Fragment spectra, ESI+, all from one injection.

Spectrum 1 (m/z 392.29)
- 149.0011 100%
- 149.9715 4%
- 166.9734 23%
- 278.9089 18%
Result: Likely siloxane background ion. This scan alone may not settle the call. Retention time: 2 s.

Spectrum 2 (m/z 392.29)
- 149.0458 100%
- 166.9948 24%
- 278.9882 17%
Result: Likely siloxane background ion. Retention time: 3 s.

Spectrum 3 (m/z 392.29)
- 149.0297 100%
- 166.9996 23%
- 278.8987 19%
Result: Likely siloxane background ion. This scan alone may not settle the call. Retention time: 5 s.

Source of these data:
Organism: Thalassiosira pseudonana
Acquired on: Thermo Scientific LTQ FT Ultra
Sample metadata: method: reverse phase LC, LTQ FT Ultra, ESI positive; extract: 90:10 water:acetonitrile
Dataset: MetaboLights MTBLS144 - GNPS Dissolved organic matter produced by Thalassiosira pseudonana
Tags: Thalassiosira pseudonana
MassIVE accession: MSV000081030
